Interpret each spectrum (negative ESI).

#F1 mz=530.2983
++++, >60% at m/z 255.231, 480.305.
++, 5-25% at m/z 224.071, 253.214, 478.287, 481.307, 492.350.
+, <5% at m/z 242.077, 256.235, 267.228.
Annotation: The ion is C24H50ClNO7P-. RT 3.1 min.

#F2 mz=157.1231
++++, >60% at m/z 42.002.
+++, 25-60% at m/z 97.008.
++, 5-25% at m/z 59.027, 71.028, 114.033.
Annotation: Best ion formula, uncertain: C9H17O2-. Much of the strong signal is not assigned to this ion. The spectrum may be mixed. RT 3.1 min.

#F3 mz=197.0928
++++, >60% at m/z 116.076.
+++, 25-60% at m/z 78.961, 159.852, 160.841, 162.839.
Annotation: Best ion formula, uncertain: C9H13N2O3-. Much of the strong signal is not assigned to this ion. RT 3.2 min.

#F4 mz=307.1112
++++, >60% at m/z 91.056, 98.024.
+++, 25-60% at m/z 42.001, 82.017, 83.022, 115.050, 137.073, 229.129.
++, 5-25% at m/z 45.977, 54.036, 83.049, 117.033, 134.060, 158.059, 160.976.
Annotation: [M-H]- of C15H20N2O3S, probably benzylpenilloic acid, CC1(C)SC(CNC(=O)Cc2ccccc2)NC1C(=O)O. RT 3.1 min.
Fragment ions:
- 137.073 = C7H9N2O-
- 134.060 = C8H8NO-
- 115.050 = C4H7N2O2-
- 98.024 = C4H4NO2-
- 91.056 = C7H7-
- 54.036 = C3H4N-
Ranked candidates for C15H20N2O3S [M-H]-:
- benzylpenilloic acid, CC1(C)SC(CNC(=O)Cc2ccccc2)NC1C(=O)O: 0.71
- something else: 0.29

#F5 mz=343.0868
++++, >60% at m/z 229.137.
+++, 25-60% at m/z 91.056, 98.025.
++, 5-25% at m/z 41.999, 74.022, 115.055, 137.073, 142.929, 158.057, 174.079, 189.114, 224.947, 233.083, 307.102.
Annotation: Best ion formula, uncertain: C15H20ClN2O3S-. Another ion of the same compound would help confirm this. RT 3.1 min.
Fragment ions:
- 115.055 = C9H7-
- 98.025 = C4H4NO2-
- 91.056 = C7H7-
- 41.999 = CNO-

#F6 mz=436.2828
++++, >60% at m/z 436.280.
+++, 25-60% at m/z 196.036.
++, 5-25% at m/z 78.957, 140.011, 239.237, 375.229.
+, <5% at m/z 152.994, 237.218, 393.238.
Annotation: The ion is C21H43NO6P-. RT 3.1 min.

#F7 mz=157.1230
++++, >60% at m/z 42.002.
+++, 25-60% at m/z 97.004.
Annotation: Best ion formula, uncertain: C9H17O2-. Much of the strong signal is not assigned to this ion. The spectrum may be mixed. RT 3.2 min.

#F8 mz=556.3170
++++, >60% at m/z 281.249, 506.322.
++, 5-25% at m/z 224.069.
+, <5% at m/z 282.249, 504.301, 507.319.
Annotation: A weak lead: LPC 18:1, C26H52NO7P, [M+Cl]-. RT 3.1 min.
Fragment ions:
- 281.249 = C18H33O2-

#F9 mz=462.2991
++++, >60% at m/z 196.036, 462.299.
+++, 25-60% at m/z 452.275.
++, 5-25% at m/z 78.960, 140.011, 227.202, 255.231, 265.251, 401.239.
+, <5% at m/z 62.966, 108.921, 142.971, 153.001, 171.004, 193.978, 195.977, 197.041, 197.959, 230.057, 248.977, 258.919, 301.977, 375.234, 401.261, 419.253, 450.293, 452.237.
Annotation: The ion is C23H45NO6P-. RT 3.1 min.

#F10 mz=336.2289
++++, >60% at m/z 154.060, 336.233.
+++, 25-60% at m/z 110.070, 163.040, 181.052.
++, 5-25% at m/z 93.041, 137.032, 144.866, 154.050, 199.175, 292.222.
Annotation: Best ion formula, uncertain: C18H30N3O3-. RT 3.2 min.

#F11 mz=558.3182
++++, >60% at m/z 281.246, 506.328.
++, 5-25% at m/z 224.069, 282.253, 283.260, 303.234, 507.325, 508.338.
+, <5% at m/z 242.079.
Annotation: Best ion formula, uncertain: C26H52ClNO7P-. The selected precursor is its M+2 isotope peak. RT 3.1 min.

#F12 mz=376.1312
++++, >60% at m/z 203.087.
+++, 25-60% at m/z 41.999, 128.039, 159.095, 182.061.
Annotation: Best ion formula, uncertain: C21H18N3O4-. RT 3.1 min.
Fragment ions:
- 203.087 = C16H11-
- 182.061 = C12H8NO-
- 41.999 = CNO-
Ranked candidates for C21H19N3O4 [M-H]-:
- O=C(Cc1c[nH]c2ccc(O)cc12)NC(Cc1c[nH]c2ccccc12)C(=O)O (in silico): 0.07
- O=C(CN1Cc2ccccc2C1=O)NC(Cc1c[nH]c2ccccc12)C(=O)O: 0.04
- something else: 0.89

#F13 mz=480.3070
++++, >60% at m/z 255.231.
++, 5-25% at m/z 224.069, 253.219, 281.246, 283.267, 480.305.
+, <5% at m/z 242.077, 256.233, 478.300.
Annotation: Best ion formula, uncertain: C23H47NO7P-. RT 3.1 min.

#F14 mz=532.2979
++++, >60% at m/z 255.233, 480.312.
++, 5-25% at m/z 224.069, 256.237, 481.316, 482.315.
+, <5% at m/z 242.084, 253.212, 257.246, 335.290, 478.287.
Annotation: The ion is C24H50ClNO7P-. Likely class: Glycerophospholipids. The selected precursor is its M+2 isotope peak. RT 3.1 min.

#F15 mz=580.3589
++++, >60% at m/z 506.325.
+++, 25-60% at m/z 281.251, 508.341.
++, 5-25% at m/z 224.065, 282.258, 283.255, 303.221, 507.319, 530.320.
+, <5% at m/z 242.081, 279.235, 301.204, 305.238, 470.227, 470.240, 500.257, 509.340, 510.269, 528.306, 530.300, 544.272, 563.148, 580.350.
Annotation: Best ion formula, uncertain: C28H55NO9P-. This scan alone may not settle the call. RT 3.1 min.
Fragment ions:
- 528.306 = C27H47NO7P- (CH8O2 lost)
- 508.341 = C25H51NO7P- (C3H4O2 lost)
- 506.325 = C25H49NO7P- (C3H6O2 lost)

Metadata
Source: Homo sapiens
Acquired on: ABI Sciex 6600 TripleTOF
Run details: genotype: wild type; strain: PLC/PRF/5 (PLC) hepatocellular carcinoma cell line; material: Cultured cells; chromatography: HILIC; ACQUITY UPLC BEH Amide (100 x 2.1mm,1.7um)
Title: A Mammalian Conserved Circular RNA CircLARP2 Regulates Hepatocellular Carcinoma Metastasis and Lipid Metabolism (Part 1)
